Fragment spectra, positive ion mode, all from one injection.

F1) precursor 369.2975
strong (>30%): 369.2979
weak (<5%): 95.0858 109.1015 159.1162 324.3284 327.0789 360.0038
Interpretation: Ion formula probably C20H42NaO4+. Another ion of the same compound would help confirm this. RT 20.9 min.

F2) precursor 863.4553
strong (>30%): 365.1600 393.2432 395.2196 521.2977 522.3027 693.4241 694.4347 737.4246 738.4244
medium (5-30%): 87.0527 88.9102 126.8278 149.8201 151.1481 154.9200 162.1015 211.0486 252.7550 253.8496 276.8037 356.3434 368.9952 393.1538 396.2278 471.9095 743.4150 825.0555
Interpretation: Ion formula C47H68NaO13+; adduct and structure open. Another ion of the same compound would help confirm this. RT 21.0 min.

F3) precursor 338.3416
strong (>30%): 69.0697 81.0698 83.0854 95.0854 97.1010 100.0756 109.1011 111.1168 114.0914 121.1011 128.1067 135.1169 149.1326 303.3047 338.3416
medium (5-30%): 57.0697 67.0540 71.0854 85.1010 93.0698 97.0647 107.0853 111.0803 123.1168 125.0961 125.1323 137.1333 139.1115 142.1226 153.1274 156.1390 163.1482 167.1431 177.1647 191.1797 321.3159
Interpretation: C22H44NO+; most likely C22H43NO as [M+H]+. No structure assigned. RT 21.3 min.
Peaks:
57.0697 C4H9+
67.0540 C5H7+
69.0697 C5H9+
71.0854 C5H11+
81.0698 C6H9+
83.0854 C6H11+
85.1010 C6H13+
93.0698 C7H9+
95.0854 C7H11+
97.0647 C6H9O+
97.1010 C7H13+
100.0756 C5H10NO+
107.0853 C8H11+
109.1011 C8H13+
111.0803 C7H11O+
111.1168 C8H15+
114.0914 C6H12NO+
121.1011 C9H13+
123.1168 C9H15+
125.0961 C8H13O+
125.1323 C9H17+
128.1067 C7H14NO+
135.1169 C10H15+
137.1333 C10H17+
139.1115 C9H15O+
142.1226 C8H16NO+
149.1326 C11H17+
153.1274 C10H17O+
156.1390 C9H18NO+
163.1482 C12H19+
167.1431 C11H19O+
177.1647 C13H21+
303.3047 C22H39+ (loss of H2O + NH3)
321.3159 C22H41O+ (loss of NH3)
338.3416 precursor

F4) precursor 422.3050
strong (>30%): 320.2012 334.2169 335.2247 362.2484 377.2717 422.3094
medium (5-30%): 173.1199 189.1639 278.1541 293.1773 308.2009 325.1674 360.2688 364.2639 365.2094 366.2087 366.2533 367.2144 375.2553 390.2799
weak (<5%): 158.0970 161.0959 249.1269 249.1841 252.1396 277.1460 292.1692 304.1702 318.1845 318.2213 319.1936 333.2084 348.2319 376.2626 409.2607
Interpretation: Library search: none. Ranked ion formulas (unconfirmed): C28H40NO2+, score 0.84. Top candidate: [M+H]+ of C28H39NO2. Under C28H40NO2+: peaks explained: 390.2799 C27H36NO+, 376.2626 C26H34NO+, 364.2639 C25H34NO+, 362.2484 C25H32NO+, 360.2688 C26H34N+, 334.2169 C23H28NO+, 320.2012 C22H26NO+, 318.2213 C23H28N+, 308.2009 C21H26NO+, 278.1541 C19H20NO+, 189.1639 C14H21+, 161.0959 C11H13O+. RT 21.3 min.

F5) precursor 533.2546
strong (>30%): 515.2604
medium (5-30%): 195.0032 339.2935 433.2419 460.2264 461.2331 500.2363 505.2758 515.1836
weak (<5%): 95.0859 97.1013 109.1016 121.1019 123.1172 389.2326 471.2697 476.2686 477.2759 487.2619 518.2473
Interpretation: Ion formula probably C33H33N4O3+. This scan alone may not settle the call. RT 21.3 min.

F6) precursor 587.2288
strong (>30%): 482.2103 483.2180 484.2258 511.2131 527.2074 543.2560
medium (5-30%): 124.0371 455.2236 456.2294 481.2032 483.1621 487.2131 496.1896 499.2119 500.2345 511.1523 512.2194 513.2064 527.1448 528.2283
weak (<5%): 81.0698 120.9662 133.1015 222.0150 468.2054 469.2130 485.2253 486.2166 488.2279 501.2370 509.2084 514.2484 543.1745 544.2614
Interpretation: Ion formula probably C35H31N4O5+. RT 21.4 min.
Structure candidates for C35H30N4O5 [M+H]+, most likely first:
C=CC1=C(C)c2cc3[nH]c(cc4nc(c5c6[nH]c(cc1n2)c(C)c6C(O)=C5C(=O)OC)C(C=CC(=O)O)=C4C)c(C)c3C=C 0.30
C=CC1=C(C)c2cc3[nH]c(c(C=CC4OO4)c3C)c3c4nc(cc5[nH]c(cc1n2)c(C)c5C=C)C(C)=C4C(=O)C3C(=O)OC 0.11
other 0.59
Peaks:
455.2236 C31H27N4+
482.2103 C34H28NO2+
483.2180 C32H27N4O+
487.2131 C31H27N4O2+
496.1896 C34H26NO3+ (loss of CH5N3O2)
499.2119 C32H27N4O2+ (loss of C3H4O3)
500.2345 C33H30N3O2+ (loss of C2HNO3)
511.2131 C33H27N4O2+ (loss of C2H4O3)
527.2074 C33H27N4O3+ (loss of C2H4O2)
528.2283 C34H30N3O3+ (loss of CHNO2)

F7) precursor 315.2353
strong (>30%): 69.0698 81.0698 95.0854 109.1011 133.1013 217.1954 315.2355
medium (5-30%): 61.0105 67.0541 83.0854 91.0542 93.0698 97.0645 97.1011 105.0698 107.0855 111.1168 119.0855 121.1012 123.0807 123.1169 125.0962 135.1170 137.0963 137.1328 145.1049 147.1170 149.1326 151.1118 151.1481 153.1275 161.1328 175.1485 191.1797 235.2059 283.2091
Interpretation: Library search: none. Ranked ion formulas (unconfirmed): C18H35O2S+, score 0.89. Under C18H35O2S+: assigned ions: 283.2091 C17H31OS+, 235.2059 C16H27O+, 217.1954 C16H25+, 191.1797 C14H23+, 161.1328 C12H17+, 153.1275 C10H17O+, 151.1481 C11H19+, 151.1118 C10H15O+, 149.1326 C11H17+, 147.1170 C11H15+, 145.1049 C8H17S+, 137.1328 C10H17+, 137.0963 C9H13O+, 135.1170 C10H15+, 133.1013 C10H13+, 125.0962 C8H13O+, 123.1169 C9H15+, 123.0807 C8H11O+, 121.1012 C9H13+, 119.0855 C9H11+, 111.1168 C8H15+, 109.1011 C8H13+, 107.0855 C8H11+, 105.0698 C8H9+, 97.1011 C7H13+, 97.0645 C6H9O+, 95.0854 C7H11+, 93.0698 C7H9+, 91.0542 C7H7+, 83.0854 C6H11+, 81.0698 C6H9+, 69.0698 C5H9+, 67.0541 C5H7+, 61.0105 C2H5S+. Precursor loses CH4O to 283.2091. RT 21.4 min.

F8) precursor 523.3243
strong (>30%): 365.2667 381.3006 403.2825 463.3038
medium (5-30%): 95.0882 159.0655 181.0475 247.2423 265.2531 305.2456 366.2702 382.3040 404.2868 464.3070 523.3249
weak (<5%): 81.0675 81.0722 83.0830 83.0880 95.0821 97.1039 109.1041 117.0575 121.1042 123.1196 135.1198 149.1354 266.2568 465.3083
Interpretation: C27H48NaO8+; most likely C27H48O8 as [M+Na]+. No structure assigned. RT 21.4 min.
Structure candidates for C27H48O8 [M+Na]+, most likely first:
2,3-diacetyloxypropyl 12-acetyloxyoctadecanoate, CCCCCCC(CCCCCCCCCCC(=O)OCC(COC(C)=O)OC(C)=O)OC(C)=O 0.30
1,3-diacetyloxypropan-2-yl 12-acetyloxyoctadecanoate, CCCCCCC(CCCCCCCCCCC(=O)OC(COC(C)=O)COC(C)=O)OC(C)=O 0.13
CCCCCCCC(CCCCCCCCCC(=O)OCC(COC(C)=O)OC(C)=O)OC(C)=O 0.10
2,3-diacetyloxypropyl 10-acetyloxyoctadecanoate, CCCCCCCCC(CCCCCCCCC(=O)OCC(COC(C)=O)OC(C)=O)OC(C)=O 0.05
2,3-diacetyloxypropyl 3-acetyloxyoctadecanoate, CCCCCCCCCCCCCCCC(CC(=O)OCC(COC(C)=O)OC(C)=O)OC(C)=O 0.04
other 0.38
Peaks:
159.0655 C7H11O4+
181.0475 C7H10NaO4+
247.2423 C18H31+
265.2531 C18H33O+
305.2456 C18H34NaO2+
365.2667 C20H38NaO4+
381.3006 C23H41O4+
403.2825 C23H40NaO4+
463.3038 C25H44NaO6+ (loss of C2H4O2)
523.3249 precursor

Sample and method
Source given for the study: environmental samples
Mass spectrometer: Q Exactive
Study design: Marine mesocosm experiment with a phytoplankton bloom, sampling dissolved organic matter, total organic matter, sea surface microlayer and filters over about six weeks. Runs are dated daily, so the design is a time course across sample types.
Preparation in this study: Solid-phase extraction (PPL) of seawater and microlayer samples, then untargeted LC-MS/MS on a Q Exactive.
Material: total organic matter
Extract: solid-phase extraction (PPL)
Setting: seaspray mesocosm
Project: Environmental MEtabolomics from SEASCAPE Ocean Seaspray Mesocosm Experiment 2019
